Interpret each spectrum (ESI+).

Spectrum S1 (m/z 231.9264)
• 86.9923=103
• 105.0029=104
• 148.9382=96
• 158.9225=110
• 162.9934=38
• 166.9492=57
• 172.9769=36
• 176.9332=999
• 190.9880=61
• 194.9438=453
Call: Likely inorganic or metal-containing ion. (p = 0.80). Elutes at 42 s.

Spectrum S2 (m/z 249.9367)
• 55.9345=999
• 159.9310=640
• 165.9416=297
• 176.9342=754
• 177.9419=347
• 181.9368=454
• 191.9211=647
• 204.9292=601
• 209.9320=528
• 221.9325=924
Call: Likely inorganic or metal-containing ion. (p = 0.65). Elutes at 42 s.

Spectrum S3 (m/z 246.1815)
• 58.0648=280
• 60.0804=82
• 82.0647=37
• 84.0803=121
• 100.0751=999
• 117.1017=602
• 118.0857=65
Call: Ion C11H24N3O3+, likely [M]+ of C11H24N3O3; structure open. (p = 0.70). Elutes at 44 s.
Peaks: m/z 118.0857 C5H12NO2+; m/z 117.1017 C5H13N2O+; m/z 100.0751 C5H10NO+; m/z 84.0803 C5H10N+; m/z 60.0804 C3H10N+; m/z 58.0648 C3H8N+
Structure candidates for C11H24N3O3 [M]+, most likely first: C[N+](C)(C)CC(=O)NCCCCC(N)C(=O)O: 0.22; C[N+](C)(C)CC(=O)NC(CCCCN)C(=O)O (in silico): 0.12; none of these: 0.66

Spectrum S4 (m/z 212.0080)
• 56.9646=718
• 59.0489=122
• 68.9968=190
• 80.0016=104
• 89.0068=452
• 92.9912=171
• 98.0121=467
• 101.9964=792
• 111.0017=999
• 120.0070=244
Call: No confident match or formula. Elutes at 61 s.

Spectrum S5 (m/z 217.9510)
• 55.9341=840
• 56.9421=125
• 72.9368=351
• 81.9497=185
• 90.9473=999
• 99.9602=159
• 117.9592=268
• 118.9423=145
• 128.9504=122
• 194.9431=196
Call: Likely inorganic or metal-containing ion. (p = 0.80). Elutes at 73 s.

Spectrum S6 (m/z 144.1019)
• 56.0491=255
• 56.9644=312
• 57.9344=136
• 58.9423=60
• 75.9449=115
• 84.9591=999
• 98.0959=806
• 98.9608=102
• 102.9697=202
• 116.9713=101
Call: The ion is C7H14NO2+. Much of the strong signal is not assigned to this ion. Elutes at 74 s.

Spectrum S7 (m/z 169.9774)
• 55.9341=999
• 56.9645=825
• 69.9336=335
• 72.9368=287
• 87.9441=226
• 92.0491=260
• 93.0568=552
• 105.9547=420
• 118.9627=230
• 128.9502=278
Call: Likely inorganic or metal-containing ion. (p = 0.80). Elutes at 74 s.

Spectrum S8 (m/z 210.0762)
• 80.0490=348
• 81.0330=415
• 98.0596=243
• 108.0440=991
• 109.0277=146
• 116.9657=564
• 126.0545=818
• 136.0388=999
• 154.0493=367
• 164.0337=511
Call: Ion C10H12NO4+, likely [M+H]+ of C10H11NO4; structure open. (p = 0.72). Elutes at 107 s.
Peaks: m/z 164.0337 C8H6NO3+ (C2H6O lost); m/z 154.0493 C7H8NO3+ (C3H4O lost); m/z 136.0388 C7H6NO2+ (C3H6O2 lost); m/z 126.0545 C6H8NO2+ (C4H4O2 lost); m/z 109.0277 C6H5O2+; m/z 108.0440 C6H6NO+; m/z 98.0596 C5H8NO+; m/z 81.0330 C5H5O+; m/z 80.0490 C5H6N+

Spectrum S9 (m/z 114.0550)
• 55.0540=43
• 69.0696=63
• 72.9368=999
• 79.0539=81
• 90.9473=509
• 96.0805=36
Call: Best ion formula, uncertain: C5H8NO2+. Much of the strong signal is not assigned to this ion. Elutes at 114 s.

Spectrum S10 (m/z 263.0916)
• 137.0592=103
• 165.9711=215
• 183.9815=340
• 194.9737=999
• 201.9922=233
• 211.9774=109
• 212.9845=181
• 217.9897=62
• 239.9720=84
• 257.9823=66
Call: No confident match or formula. Elutes at 144 s.

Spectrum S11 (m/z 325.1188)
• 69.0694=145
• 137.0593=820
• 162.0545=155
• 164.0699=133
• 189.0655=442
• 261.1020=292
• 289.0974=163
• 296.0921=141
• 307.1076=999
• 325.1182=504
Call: [M+H]+ of C18H16N2O4; best candidate, uncertain: Oc1cc2c(cc1O)C(C1=NCCc3cc(O)c(O)cc31)=NCC2. (p = 0.62). Elutes at 148 s.
Peaks: m/z 325.1182 precursor; m/z 307.1076 C18H15N2O3+ (H2O lost); m/z 296.0921 C17H14NO4+ (CH3N lost); m/z 289.0974 C18H13N2O2+ (2 H2O lost); m/z 261.1020 C17H13N2O+ (CH2O2 + H2O lost); m/z 189.0655 C10H9N2O2+; m/z 164.0699 C9H10NO2+; m/z 162.0545 C9H8NO2+; m/z 137.0593 C8H9O2+; m/z 69.0694 C5H9+
Structure candidates for C18H16N2O4 [M+H]+, most likely first: Oc1cc2c(cc1O)C(C1=NCCc3cc(O)c(O)cc31)=NCC2: 0.62; none of these: 0.38

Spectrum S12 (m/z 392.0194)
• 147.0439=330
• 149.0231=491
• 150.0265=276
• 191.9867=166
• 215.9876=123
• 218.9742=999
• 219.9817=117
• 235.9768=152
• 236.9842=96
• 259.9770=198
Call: Likely inorganic or metal-containing ion. (p = 0.80). Elutes at 189 s.

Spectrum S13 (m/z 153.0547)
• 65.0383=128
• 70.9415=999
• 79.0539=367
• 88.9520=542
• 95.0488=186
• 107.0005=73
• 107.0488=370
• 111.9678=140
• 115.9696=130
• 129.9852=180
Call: Ion C8H9O3+, likely [M+H]+ of C8H8O3; structure open. Much of the strong signal is not assigned to this ion. Elutes at 191 s.

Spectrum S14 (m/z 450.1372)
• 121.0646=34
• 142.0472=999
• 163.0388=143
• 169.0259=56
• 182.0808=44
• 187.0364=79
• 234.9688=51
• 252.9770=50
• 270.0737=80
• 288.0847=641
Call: Losses from the precursor: C6H10O5 to 288.0847. Formula candidates: C19H25NNaO10+ 0.50. If right, neutral C19H25NO10, [M+Na]+. Under C19H25NNaO10+: assigned ions: 270.0737 C13H13NNaO4+, 234.9688 C4H4NaO10+, 187.0364 C9H8NaO3+, 182.0808 C9H12NO3+, 169.0259 C9H6NaO2+, 163.0388 C9H7O3+, 142.0472 C4H9NNaO3+. Elutes at 192 s.

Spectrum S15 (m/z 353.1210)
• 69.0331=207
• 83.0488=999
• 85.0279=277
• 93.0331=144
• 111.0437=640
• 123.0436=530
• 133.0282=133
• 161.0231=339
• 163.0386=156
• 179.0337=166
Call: By mass alone: 123.0436 C7H7O2+, 111.0437 C6H7O2+, 93.0331 C6H5O+, 85.0279 C4H5O2+, 83.0488 C5H7O+, 69.0331 C4H5O+. Formula candidates: C15H22NaO8+ 0.42. Elutes at 192 s.

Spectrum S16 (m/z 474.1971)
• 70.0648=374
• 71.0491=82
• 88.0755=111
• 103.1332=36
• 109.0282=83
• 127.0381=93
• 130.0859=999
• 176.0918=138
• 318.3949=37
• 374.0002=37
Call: Ion C21H32NO11+, likely [M+H]+ of C21H31NO11; structure open. (p = 0.73). Elutes at 198 s.
Peaks: m/z 176.0918 C7H14NO4+; m/z 130.0859 C6H12NO2+; m/z 127.0381 C6H7O3+; m/z 109.0282 C6H5O2+; m/z 88.0755 C4H10NO+; m/z 71.0491 C4H7O+; m/z 70.0648 C4H8N+

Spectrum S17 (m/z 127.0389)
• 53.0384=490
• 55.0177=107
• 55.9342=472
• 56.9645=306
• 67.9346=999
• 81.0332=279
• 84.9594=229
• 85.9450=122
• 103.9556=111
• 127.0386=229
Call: Best ion formula, uncertain: C6H7O3+. May be an in-source fragment. Much of the strong signal is not assigned to this ion. Elutes at 232 s.

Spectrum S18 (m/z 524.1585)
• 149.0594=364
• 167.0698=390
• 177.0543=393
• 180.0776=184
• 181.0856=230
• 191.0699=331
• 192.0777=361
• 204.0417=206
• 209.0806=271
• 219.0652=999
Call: Best ion formula, uncertain: C24H30NO10S+. (p = 0.78). Elutes at 239 s.
Peaks: m/z 219.0652 C12H11O4+; m/z 209.0806 C11H13O4+; m/z 204.0417 C11H8O4+•; m/z 192.0777 C11H12O3+•; m/z 191.0699 C11H11O3+; m/z 181.0856 C10H13O3+; m/z 180.0776 C10H12O3+•; m/z 177.0543 C10H9O3+; m/z 167.0698 C9H11O3+; m/z 149.0594 C9H9O2+

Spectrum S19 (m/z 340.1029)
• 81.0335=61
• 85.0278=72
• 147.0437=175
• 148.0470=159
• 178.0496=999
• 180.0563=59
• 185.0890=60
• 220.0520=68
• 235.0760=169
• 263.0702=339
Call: Best ion formula, uncertain: C15H18NO8+. (p = 0.74). Elutes at 244 s.
Peaks: m/z 178.0496 C9H8NO3+; m/z 147.0437 C9H7O2+; m/z 85.0278 C4H5O2+; m/z 81.0335 C5H5O+

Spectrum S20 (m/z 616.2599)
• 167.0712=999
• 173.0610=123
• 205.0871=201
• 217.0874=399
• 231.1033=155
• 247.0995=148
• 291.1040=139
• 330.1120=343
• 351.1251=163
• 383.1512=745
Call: The ion is C28H42NO14+. Elutes at 247 s.

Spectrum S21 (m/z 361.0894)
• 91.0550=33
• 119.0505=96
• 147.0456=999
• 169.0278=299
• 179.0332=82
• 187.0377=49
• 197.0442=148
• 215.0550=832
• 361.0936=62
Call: The ion is C16H18NaO8+. Another ion of the same compound would help confirm this. (p = 0.98). Elutes at 259 s.
Peaks: m/z 215.0550 C9H11O6+; m/z 197.0442 C9H9O5+; m/z 187.0377 C11H7O3+; m/z 179.0332 C9H7O4+

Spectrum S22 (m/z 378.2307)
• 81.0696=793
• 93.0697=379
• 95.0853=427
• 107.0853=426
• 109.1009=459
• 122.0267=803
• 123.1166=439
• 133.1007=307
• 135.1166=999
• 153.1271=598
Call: Ion C18H36NO5S+, likely [M+H]+ of C18H35NO5S; structure open. (p = 0.83). Elutes at 268 s.
Peaks: m/z 153.1271 C10H17O+; m/z 135.1166 C10H15+; m/z 133.1007 C10H13+; m/z 123.1166 C9H15+; m/z 122.0267 C3H8NO2S+; m/z 109.1009 C8H13+; m/z 107.0853 C8H11+; m/z 95.0853 C7H11+; m/z 93.0697 C7H9+; m/z 81.0696 C6H9+

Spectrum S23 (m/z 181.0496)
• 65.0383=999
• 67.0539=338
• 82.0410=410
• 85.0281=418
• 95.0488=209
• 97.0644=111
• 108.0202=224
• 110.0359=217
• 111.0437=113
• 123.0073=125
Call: Tentatively Syringic acid, COc1cc(C(=O)O)cc(OC)c1O or a related isomer (C9H10O5, [M+H-H2O]+). (p = 0.57). Elutes at 268 s.
Peaks: m/z 111.0437 C6H7O2+ (C3H2O2 lost); m/z 110.0359 C6H6O2+•; m/z 108.0202 C6H4O2+•; m/z 97.0644 C6H9O+ (C3O3 lost); m/z 95.0488 C6H7O+ (C3H2O3 lost); m/z 85.0281 C4H5O2+ (C5H4O2 lost); m/z 67.0539 C5H7+; m/z 65.0383 C5H5+
Structure candidates for C9H10O5 [M+H-H2O]+, most likely first: Syringic acid, COc1cc(C(=O)O)cc(OC)c1O: 0.43; 3-Hydroxy-4,5-dimethoxybenzoic acid, COc1cc(C(=O)O)cc(O)c1OC: 0.05; none of these: 0.52

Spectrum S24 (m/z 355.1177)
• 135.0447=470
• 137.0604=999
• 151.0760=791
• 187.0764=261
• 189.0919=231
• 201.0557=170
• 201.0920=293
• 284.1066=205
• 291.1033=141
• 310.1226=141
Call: Best ion formula, uncertain: C20H19O6+. The call may need more than this one scan. Elutes at 305 s.

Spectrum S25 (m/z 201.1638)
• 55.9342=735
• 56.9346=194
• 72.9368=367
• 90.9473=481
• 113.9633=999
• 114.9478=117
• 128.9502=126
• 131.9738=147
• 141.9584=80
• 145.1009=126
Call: Best ion formula, uncertain: C15H21+. Much of the strong signal is not assigned to this ion. Elutes at 333 s.

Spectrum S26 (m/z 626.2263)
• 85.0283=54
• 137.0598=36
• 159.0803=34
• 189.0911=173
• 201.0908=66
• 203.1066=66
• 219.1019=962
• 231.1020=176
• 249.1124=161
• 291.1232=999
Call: By mass alone: 85.0283 C4H5O2+. Formula candidates: C23H41NNaO17+ 0.09. Elutes at 341 s.

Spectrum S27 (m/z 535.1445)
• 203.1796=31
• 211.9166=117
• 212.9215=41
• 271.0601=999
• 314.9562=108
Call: Ion C25H27O13+, likely [M+H]+ of C25H26O13; structure open. (p = 0.84). Elutes at 358 s.
Peaks: m/z 271.0601 C15H11O5+

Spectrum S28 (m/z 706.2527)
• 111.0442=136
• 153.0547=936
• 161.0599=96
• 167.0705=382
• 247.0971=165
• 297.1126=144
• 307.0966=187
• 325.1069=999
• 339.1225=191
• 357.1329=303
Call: By mass alone: 167.0705 C9H11O3+, 153.0547 C8H9O3+, 111.0442 C6H7O2+. Elutes at 376 s.

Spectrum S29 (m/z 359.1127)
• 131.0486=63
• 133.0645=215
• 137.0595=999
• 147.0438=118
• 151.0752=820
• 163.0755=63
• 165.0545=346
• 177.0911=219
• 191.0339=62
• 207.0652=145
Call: Best ion formula, uncertain: C19H19O7+. (p = 0.70). Elutes at 389 s.
Peaks: m/z 207.0652 C11H11O4+; m/z 191.0339 C10H7O4+; m/z 177.0911 C11H13O2+; m/z 165.0545 C9H9O3+; m/z 163.0755 C10H11O2+; m/z 151.0752 C9H11O2+; m/z 147.0438 C9H7O2+; m/z 137.0595 C8H9O2+; m/z 133.0645 C9H9O+; m/z 131.0486 C9H7O+

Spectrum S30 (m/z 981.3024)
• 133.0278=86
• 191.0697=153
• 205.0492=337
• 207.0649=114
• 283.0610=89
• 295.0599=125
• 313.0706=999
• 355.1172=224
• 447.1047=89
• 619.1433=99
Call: Best ion formula, uncertain: C48H53O22+. (p = 0.72). Elutes at 389 s.
Peaks: m/z 619.1433 C32H27O13+; m/z 447.1047 C25H19O8+; m/z 355.1172 C20H19O6+; m/z 313.0706 C17H13O6+; m/z 295.0599 C17H11O5+; m/z 207.0649 C11H11O4+; m/z 205.0492 C11H9O4+; m/z 191.0697 C11H11O3+; m/z 133.0278 C8H5O2+

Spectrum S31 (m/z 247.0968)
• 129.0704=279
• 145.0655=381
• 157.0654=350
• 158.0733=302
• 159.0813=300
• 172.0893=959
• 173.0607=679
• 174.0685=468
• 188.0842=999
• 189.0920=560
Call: Not annotated. Elutes at 402 s.

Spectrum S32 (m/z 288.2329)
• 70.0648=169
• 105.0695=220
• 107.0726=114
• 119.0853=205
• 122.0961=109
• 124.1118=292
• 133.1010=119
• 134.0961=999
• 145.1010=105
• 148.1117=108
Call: Best ion formula, uncertain: C19H30NO+. Another ion of the same compound would help confirm this. (p = 0.81). Elutes at 406 s.
Peaks: m/z 148.1117 C10H14N+; m/z 145.1010 C11H13+; m/z 134.0961 C9H12N+; m/z 133.1010 C10H13+; m/z 124.1118 C8H14N+; m/z 122.0961 C8H12N+; m/z 119.0853 C9H11+; m/z 107.0726 C7H9N+•; m/z 105.0695 C8H9+; m/z 70.0648 C4H8N+

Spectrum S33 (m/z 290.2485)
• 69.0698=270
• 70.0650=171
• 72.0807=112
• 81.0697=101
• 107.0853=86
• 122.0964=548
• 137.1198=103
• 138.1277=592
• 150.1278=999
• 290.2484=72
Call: Best ion formula, uncertain: C19H32NO+. (p = 0.69). Elutes at 454 s.
Peaks: m/z 290.2484 precursor; m/z 150.1278 C10H16N+; m/z 138.1277 C9H16N+; m/z 122.0964 C8H12N+; m/z 107.0853 C8H11+; m/z 81.0697 C6H9+; m/z 72.0807 C4H10N+; m/z 70.0650 C4H8N+; m/z 69.0698 C5H9+

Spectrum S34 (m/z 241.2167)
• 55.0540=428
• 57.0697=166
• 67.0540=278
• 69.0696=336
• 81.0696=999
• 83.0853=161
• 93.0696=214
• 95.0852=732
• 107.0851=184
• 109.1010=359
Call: Ion C15H29O2+, likely [M+H]+ of C15H28O2; structure open. (p = 0.84). Elutes at 456 s.
Peaks: m/z 109.1010 C8H13+; m/z 107.0851 C8H11+; m/z 95.0852 C7H11+; m/z 93.0696 C7H9+; m/z 83.0853 C6H11+; m/z 81.0696 C6H9+; m/z 69.0696 C5H9+; m/z 67.0540 C5H7+; m/z 57.0697 C4H9+; m/z 55.0540 C4H7+

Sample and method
Source: Piper nigrum
Method: Orbitrap ID-X, LC-MS/MS
Dataset: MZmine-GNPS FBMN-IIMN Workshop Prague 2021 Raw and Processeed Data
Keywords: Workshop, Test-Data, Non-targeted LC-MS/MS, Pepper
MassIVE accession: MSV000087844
